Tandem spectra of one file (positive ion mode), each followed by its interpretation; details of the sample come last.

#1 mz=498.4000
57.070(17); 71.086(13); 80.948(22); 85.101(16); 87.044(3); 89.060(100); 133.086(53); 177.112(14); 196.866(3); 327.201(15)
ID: Tentatively CCCCCCCCCCCOCCOCCOCCOCCOCCOCCOCCO or a related isomer (C25H52O8, [M+NH4]+). Confidence 0.70. It comes off at 4.6 min.
Peaks: 327.201 C14H31O8+ (loss of C11H25N) | 177.112 C8H17O4+ | 133.086 C6H13O3+ | 89.060 C4H9O2+ | 85.101 C6H13+ | 71.086 C5H11+ | 57.070 C4H9+
Ranked candidates for C25H52O8 [M+NH4]+: 0.70 CCCCCCCCCCCOCCOCCOCCOCCOCCOCCOCCO | 0.30 other

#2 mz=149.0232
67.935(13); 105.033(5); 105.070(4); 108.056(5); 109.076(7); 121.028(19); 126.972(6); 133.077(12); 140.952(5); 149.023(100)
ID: The ion is C8H5O3+. A better scan would help confirm this. It comes off at 4.6 min.

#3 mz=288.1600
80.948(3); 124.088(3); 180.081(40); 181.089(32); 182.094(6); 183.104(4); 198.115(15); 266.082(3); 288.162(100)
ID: Ion formula probably C20H19N2+. What was isolated is the M+1 isotope of that ion. Confidence 0.56. It comes off at 4.6 min.

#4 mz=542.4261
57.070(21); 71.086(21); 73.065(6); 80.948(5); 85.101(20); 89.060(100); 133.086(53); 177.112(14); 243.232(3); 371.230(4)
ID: Tentatively CCCCCCCCCCCOCCOCCOCCOCCOCCOCCOCCOCCO or a related isomer (C27H56O9, [M+NH4]+). Confidence 0.61. It comes off at 4.6 min.
Peaks: 177.112 C8H17O4+ | 133.086 C6H13O3+ | 89.060 C4H9O2+ | 85.101 C6H13+ | 73.065 C4H9O+ | 71.086 C5H11+ | 57.070 C4H9+
Ranked candidates for C27H56O9 [M+NH4]+: 0.61 CCCCCCCCCCCOCCOCCOCCOCCOCCOCCOCCOCCO | 0.39 other

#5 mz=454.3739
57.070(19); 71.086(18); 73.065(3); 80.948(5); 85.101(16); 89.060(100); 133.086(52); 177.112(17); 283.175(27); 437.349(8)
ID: Tentatively CCCCCCCCCCCOCCOCCOCCOCCOCCOCCO or a related isomer (C23H48O7, [M+NH4]+). Confidence 0.67. It comes off at 4.6 min.
Peaks: 437.349 C23H49O7+ (loss of NH3) | 283.175 C12H27O7+ (loss of C11H25N) | 177.112 C8H17O4+ | 133.086 C6H13O3+ | 89.060 C4H9O2+ | 85.101 C6H13+ | 71.086 C5H11+ | 57.070 C4H9+
Ranked candidates for C23H48O7 [M+NH4]+: 0.67 CCCCCCCCCCCOCCOCCOCCOCCOCCOCCO | 0.33 other

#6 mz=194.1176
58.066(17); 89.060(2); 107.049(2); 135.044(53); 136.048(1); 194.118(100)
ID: Likely formula C11H16NO2 ([M]+, ion C11H16NO2+). Confidence 0.88. It comes off at 4.7 min.
Peaks: 194.118 C11H16NO2+ (precursor) | 135.044 C8H7O2+ (loss of C3H9N) | 107.049 C7H7O+ (loss of C4H9NO) | 58.066 C3H8N+ (loss of C8H8O2)
Ranked candidates for C11H16NO2 [M]+: 0.57 (4-carboxyphenyl)methyl-trimethylazanium, C[N+](C)(C)Cc1ccc(C(=O)O)cc1 | 0.06 (3-carboxyphenyl)methyl-trimethylazanium, C[N+](C)(C)Cc1cccc(C(=O)O)c1 | 0.37 other

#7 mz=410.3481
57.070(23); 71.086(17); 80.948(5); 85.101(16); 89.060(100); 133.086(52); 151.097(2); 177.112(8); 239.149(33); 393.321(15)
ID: Tentatively 2-[2-[2-[2-(2-undecoxyethoxy)ethoxy]ethoxy]ethoxy]ethanol, CCCCCCCCCCCOCCOCCOCCOCCOCCO or a related isomer (C21H44O6, [M+NH4]+). Confidence 0.58. It comes off at 4.7 min.
Peaks: 393.321 C21H45O6+ (loss of NH3) | 239.149 C10H23O6+ (loss of C11H25N) | 85.101 C6H13+ | 71.086 C5H11+ | 57.070 C4H9+
Ranked candidates for C21H44O6 [M+NH4]+: 0.58 2-[2-[2-[2-(2-undecoxyethoxy)ethoxy]ethoxy]ethoxy]ethanol, CCCCCCCCCCCOCCOCCOCCOCCOCCO | 0.06 CC(C)CCCCCCCCOCCOCCOCCOCCOCCO | 0.05 CCCCCCCC(C)CCOCCOCCOCCOCCOCCO | 0.05 CCC(C)CCCCCCCOCCOCCOCCOCCOCCO | 0.26 other

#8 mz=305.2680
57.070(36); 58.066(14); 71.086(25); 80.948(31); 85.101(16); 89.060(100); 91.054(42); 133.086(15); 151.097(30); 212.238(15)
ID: Tentatively 2-[2-(2-undecoxyethoxy)ethoxy]ethanol, CCCCCCCCCCCOCCOCCOCCO or a related isomer (C17H36O4, [M+H]+). Confidence 0.65. It comes off at 4.7 min.
Peaks: 151.097 C6H15O4+ (loss of C11H22) | 91.054 C7H7+ | 85.101 C6H13+ | 71.086 C5H11+ | 57.070 C4H9+
Ranked candidates for C17H36O4 [M+H]+: 0.65 2-[2-(2-undecoxyethoxy)ethoxy]ethanol, CCCCCCCCCCCOCCOCCOCCO | 0.35 other

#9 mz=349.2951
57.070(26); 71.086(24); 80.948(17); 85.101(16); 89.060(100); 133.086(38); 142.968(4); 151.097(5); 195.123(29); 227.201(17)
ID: Likely 2-[2-[2-(2-undecoxyethoxy)ethoxy]ethoxy]ethanol, CCCCCCCCCCCOCCOCCOCCOCCO or a close isomer (C19H40O5, [M+H]+). Confidence 0.71. It comes off at 4.7 min.
Peaks: 195.123 C8H19O5+ (loss of C11H22) | 151.097 C6H15O4+ (loss of C13H26O) | 85.101 C6H13+ | 71.086 C5H11+ | 57.070 C4H9+
Ranked candidates for C19H40O5 [M+H]+: 0.71 2-[2-[2-(2-undecoxyethoxy)ethoxy]ethoxy]ethanol, CCCCCCCCCCCOCCOCCOCCOCCO | 0.29 other

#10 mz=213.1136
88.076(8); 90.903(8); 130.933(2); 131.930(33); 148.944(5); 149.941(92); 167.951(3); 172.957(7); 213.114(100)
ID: Reads as inorganic or metal-containing ion. Confidence 0.80. It comes off at 4.7 min.

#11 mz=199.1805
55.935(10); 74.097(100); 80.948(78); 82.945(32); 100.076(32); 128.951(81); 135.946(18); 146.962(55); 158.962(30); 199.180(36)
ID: Ion formula probably C11H23N2O+. Much of the strong signal is not assigned to this ion. It comes off at 4.7 min.

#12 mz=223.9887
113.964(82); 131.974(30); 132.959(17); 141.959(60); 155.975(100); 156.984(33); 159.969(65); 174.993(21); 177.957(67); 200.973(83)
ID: Reads as inorganic or metal-containing ion. Confidence 0.80. It comes off at 4.7 min.

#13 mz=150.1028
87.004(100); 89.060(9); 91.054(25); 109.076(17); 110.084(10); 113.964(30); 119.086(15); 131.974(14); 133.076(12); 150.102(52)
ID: The ion is C8H12N3+. A better scan would help confirm this. It comes off at 4.7 min.

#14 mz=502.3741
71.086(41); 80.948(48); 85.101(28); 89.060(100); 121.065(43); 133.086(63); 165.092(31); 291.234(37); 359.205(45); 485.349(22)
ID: Tentatively CCCCCCCCCc1ccc(OCCOCCOCCOCCOCCOCCO)cc1 or a related isomer (C27H48O7, [M+NH4]+). Confidence 0.51. It comes off at 4.8 min.
Peaks: 485.349 C27H49O7+ (loss of NH3) | 359.205 C18H31O7+ (loss of C9H21N) | 165.092 C10H13O2+ | 121.065 C8H9O+ | 85.101 C6H13+ | 71.086 C5H11+
Ranked candidates for C27H48O7 [M+NH4]+: 0.21 CCCCCCC(C)(C)c1ccc(OCCOCCOCCOCCOCCOCCO)cc1 | 0.14 CCCCCCCCCc1ccc(OCCOCCOCCOCCOCCOCCO)cc1 | 0.65 other

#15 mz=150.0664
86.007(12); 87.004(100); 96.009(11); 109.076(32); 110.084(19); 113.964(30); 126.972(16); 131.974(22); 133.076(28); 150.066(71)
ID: Ion formula probably C7H8N3O+. Another ion of the same compound would help confirm this. It comes off at 4.8 min.

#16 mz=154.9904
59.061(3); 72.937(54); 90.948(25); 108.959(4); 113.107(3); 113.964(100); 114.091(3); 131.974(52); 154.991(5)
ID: Reads as inorganic or metal-containing ion. Confidence 0.80. It comes off at 4.8 min.

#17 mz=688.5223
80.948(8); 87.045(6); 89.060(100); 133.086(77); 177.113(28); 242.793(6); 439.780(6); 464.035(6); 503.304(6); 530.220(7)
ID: Likely formula C34H70O12 ([M+NH4]+, ion C34H74NO12+). Confidence 0.86. It comes off at 4.8 min.
Peaks: 503.304 C22H47O12+ (loss of C12H27N) | 177.113 C8H17O4+ | 133.086 C6H13O3+ | 89.060 C4H9O2+ | 87.045 C4H7O2+
Ranked candidates for C34H70O12 [M+NH4]+: 0.36 CCCCCCCCCCCCOCCOCCOCCOCCOCCOCCOCCOCCOCCOCCOCCO | 0.04 CCCCCCCCCCC(C)OCCOCCOCCOCCOCCOCCOCCOCCOCCOCCOCCO (in silico) | 0.60 other

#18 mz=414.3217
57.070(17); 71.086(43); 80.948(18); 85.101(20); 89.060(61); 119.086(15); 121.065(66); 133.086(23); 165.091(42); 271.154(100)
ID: Tentatively nonoxynol 4, CCCCCCCCCc1ccc(OCCOCCOCCOCCO)cc1 or a related isomer (C23H40O5, [M+NH4]+). Confidence 0.51. It comes off at 4.8 min.
Peaks: 271.154 C14H23O5+ (loss of C9H21N) | 165.091 C10H13O2+ | 121.065 C8H9O+ | 119.086 C9H11+ | 85.101 C6H13+ | 71.086 C5H11+ | 57.070 C4H9+
Ranked candidates for C23H40O5 [M+NH4]+: 0.30 CCCCCCC(C)(C)c1ccc(OCCOCCOCCOCCO)cc1 | 0.19 nonoxynol 4, CCCCCCCCCc1ccc(OCCOCCOCCOCCO)cc1 | 0.51 other

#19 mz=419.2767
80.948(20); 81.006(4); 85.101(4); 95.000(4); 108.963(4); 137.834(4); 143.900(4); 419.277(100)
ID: Ion formula probably C23H40NaO5+. A better scan would help confirm this. It comes off at 4.8 min.

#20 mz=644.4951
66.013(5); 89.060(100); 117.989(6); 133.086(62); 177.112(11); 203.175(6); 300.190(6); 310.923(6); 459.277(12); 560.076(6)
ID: Likely formula C32H66O11 ([M+NH4]+, ion C32H70NO11+). Class: Organooxygen compounds. Confidence 0.87. It comes off at 4.8 min.
Peaks: 177.112 C8H17O4+ | 133.086 C6H13O3+ | 89.060 C4H9O2+
Ranked candidates for C32H66O11 [M+NH4]+: 0.37 CCCCCCCCCCCCOCCOCCOCCOCCOCCOCCOCCOCCOCCOCCO | 0.06 CC(C)CC(C)CC(CC(C)C)OCCOCCOCCOCCOCCOCCOCCOCCOCCOCCO | 0.04 CCCCCCCCCCC(C)OCCOCCOCCOCCOCCOCCOCCOCCOCCOCCO (in silico) | 0.53 other

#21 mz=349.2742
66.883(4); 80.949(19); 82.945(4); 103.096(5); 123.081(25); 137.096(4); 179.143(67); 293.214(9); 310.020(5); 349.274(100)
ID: Ion formula probably C22H37O3+. Confidence 0.68. It comes off at 4.8 min.
Peaks: 349.274 C22H37O3+ (precursor) | 179.143 C12H19O+ (loss of C10H18O2) | 137.096 C9H13O+ | 123.081 C8H11O+
Ranked candidates for C22H36O3 [M+H]+: 0.25 12,15-Epoxy-13,14-dimethyleicosa-10,12,14-trienoic acid, CCCCCc1oc(C=CCCCCCCCCC(=O)O)c(C)c1C | 0.75 other

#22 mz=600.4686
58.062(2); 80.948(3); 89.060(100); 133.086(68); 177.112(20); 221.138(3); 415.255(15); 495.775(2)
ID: Likely Polidocanol, CCCCCCCCCCCCOCCOCCOCCOCCOCCOCCOCCOCCOCCO or a close isomer (C30H62O10, [M+NH4]+). Confidence 0.86. It comes off at 4.8 min.
Peaks: 415.255 C18H39O10+ (loss of C12H27N) | 177.112 C8H17O4+ | 133.086 C6H13O3+ | 89.060 C4H9O2+
Ranked candidates for C30H62O10 [M+NH4]+: 0.86 Polidocanol, CCCCCCCCCCCCOCCOCCOCCOCCOCCOCCOCCOCCOCCO | 0.14 other

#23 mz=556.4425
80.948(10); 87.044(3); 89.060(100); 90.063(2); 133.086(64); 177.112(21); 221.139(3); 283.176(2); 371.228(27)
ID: Likely Octaethylene glycol monododecyl ether, CCCCCCCCCCCCOCCOCCOCCOCCOCCOCCOCCOCCO or a close isomer (C28H58O9, [M+NH4]+). Confidence 0.74. It comes off at 4.8 min.
Peaks: 371.228 C16H35O9+ (loss of C12H27N) | 177.112 C8H17O4+ | 133.086 C6H13O3+ | 89.060 C4H9O2+
Ranked candidates for C28H58O9 [M+NH4]+: 0.74 Octaethylene glycol monododecyl ether, CCCCCCCCCCCCOCCOCCOCCOCCOCCOCCOCCOCCO | 0.26 other

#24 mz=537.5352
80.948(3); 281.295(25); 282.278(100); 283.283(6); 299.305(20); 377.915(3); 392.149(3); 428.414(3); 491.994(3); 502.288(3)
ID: Tentatively N-[2-(hexadecanoylamino)ethyl]hexadecanamide, CCCCCCCCCCCCCCCC(=O)NCCNC(=O)CCCCCCCCCCCCCCC or a related isomer (C34H68N2O2, [M+H]+). Class: Fatty Acyls. Confidence 0.67. It comes off at 4.8 min.
Peaks: 299.305 C18H39N2O+ | 282.278 C18H36NO+ | 281.295 C18H37N2+
Ranked candidates for C34H68N2O2 [M+H]+: 0.67 N-[2-(hexadecanoylamino)ethyl]hexadecanamide, CCCCCCCCCCCCCCCC(=O)NCCNC(=O)CCCCCCCCCCCCCCC | 0.33 other

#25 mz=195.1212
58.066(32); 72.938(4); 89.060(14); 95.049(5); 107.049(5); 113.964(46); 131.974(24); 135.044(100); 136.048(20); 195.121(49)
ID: Tentatively (4-carboxyphenyl)methyl-trimethylazanium, C[N+](C)(C)Cc1ccc(C(=O)O)cc1 (C11H16NO2, [M]+). What was isolated is the M+1 isotope of that ion. Confidence 0.53. It comes off at 4.8 min.

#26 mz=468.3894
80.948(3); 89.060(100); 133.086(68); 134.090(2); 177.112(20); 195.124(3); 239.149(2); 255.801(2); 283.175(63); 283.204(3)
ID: Likely formula C24H50O7 ([M+NH4]+, ion C24H54NO7+). Class: Organooxygen compounds. Confidence 0.84. It comes off at 4.9 min.
Peaks: 283.175 C12H27O7+ (loss of C12H27N)
Ranked candidates for C24H50O7 [M+NH4]+: 0.38 Hexaethylene glycol monododecyl ether, CCCCCCCCCCCCOCCOCCOCCOCCOCCOCCO | 0.05 CCCCCCCCCCC(C)OCCOCCOCCOCCOCCOCCO (in silico) | 0.57 other

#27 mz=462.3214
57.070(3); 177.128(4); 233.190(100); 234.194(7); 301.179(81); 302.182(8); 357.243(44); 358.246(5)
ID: Ion formula probably C27H44NO5+. Confidence 0.61. It comes off at 4.9 min.
Peaks: 357.243 C23H33O3+ (loss of C4H11NO2) | 301.179 C19H25O3+ (loss of C8H19NO2) | 233.190 C16H25O+

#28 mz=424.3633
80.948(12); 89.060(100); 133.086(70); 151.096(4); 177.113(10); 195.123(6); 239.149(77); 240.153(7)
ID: Likely Laureth-5, CCCCCCCCCCCCOCCOCCOCCOCCOCCO or a close isomer (C22H46O6, [M+NH4]+). Confidence 0.78. It comes off at 4.9 min.
Peaks: 239.149 C10H23O6+ (loss of C12H27N) | 195.123 C8H19O5+
Ranked candidates for C22H46O6 [M+NH4]+: 0.49 Laureth-5, CCCCCCCCCCCCOCCOCCOCCOCCOCCO | 0.17 CCCCCCCCCCC(C)OCCOCCOCCOCCOCCO | 0.09 CCCCCCCCCC(CC)OCCOCCOCCOCCOCCO | 0.04 CCCCCCCC(CCCC)OCCOCCOCCOCCOCCO | 0.21 other

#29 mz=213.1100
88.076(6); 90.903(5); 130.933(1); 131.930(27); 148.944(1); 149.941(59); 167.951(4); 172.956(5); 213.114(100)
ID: Reads as inorganic or metal-containing ion. Confidence 0.80. It comes off at 4.9 min.

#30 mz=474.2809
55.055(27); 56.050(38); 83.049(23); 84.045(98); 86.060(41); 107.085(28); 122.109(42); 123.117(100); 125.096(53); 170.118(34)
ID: Likely formula C22H36N2O8 ([M+NH4]+, ion C22H40N3O8+). Another ion of the same compound would help confirm this. Confidence 0.81. It comes off at 4.9 min.
Peaks: 170.118 C9H16NO2+ | 125.096 C8H13O+ | 123.117 C9H15+ | 107.085 C8H11+ | 86.060 C4H8NO+ | 84.045 C4H6NO+ | 83.049 C5H7O+ | 56.050 C3H6N+ | 55.055 C4H7+

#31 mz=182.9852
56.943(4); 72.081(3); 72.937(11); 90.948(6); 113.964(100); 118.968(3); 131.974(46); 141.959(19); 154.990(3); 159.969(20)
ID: Reads as inorganic or metal-containing ion. Confidence 0.80. It comes off at 4.9 min.

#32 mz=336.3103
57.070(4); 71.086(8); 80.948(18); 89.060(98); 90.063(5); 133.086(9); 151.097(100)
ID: Likely Triethylene Glycol Monododecyl Ether, CCCCCCCCCCCCOCCOCCOCCO or a close isomer (C18H38O4, [M+NH4]+). Class: Organooxygen compounds. Confidence 0.78. It comes off at 4.9 min.
Peaks: 151.097 C6H15O4+ (loss of C12H27N) | 71.086 C5H11+ | 57.070 C4H9+
Ranked candidates for C18H38O4 [M+NH4]+: 0.78 Triethylene Glycol Monododecyl Ether, CCCCCCCCCCCCOCCOCCOCCO | 0.05 2-[2-(2-dodecan-2-yloxyethoxy)ethoxy]ethanol, CCCCCCCCCCC(C)OCCOCCOCCO | 0.04 2-[2-(2-dodecan-3-yloxyethoxy)ethoxy]ethanol, CCCCCCCCCC(CC)OCCOCCOCCO | 0.13 other

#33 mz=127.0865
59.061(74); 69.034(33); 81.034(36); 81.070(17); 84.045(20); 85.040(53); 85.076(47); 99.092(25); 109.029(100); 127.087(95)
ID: Likely formula C6H10N2O ([M+H]+, ion C6H11N2O+). Confidence 0.92. It comes off at 4.9 min.
Peaks: 127.087 C6H11N2O+ (precursor) | 99.092 C5H11N2+ (loss of CO) | 85.076 C4H9N2+ (loss of C2H2O) | 85.040 C3H5N2O+ (loss of C3H6) | 84.045 C4H6NO+ (loss of C2H5N) | 81.034 C5H5O+ (loss of CH6N2) | 69.034 C4H5O+ (loss of C2H6N2) | 59.061 C2H7N2+ (loss of C4H4O)
Ranked candidates for C6H10N2O [M+H]+: 0.51 2,4-dimethyl-4,5-dihydro-1H-pyrimidin-6-one, CC1=NC(C)CC(=O)N1 | 0.12 2,5-dimethyl-4,5-dihydro-1H-pyrimidin-6-one, CC1=NCC(C)C(=O)N1 | 0.05 2-methyl-1,4,5,6-tetrahydro-1,3-diazepin-7-one, CC1=NCCCC(=O)N1 | 0.32 other

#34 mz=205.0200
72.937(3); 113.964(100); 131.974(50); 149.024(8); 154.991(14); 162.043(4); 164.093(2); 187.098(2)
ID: Reads as inorganic or metal-containing ion. Confidence 0.80. It comes off at 4.9 min.

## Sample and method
Instrument: Q Exactive
Sample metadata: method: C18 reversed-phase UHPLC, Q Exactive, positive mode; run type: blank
Study: EMP 500 Metabolomics
MassIVE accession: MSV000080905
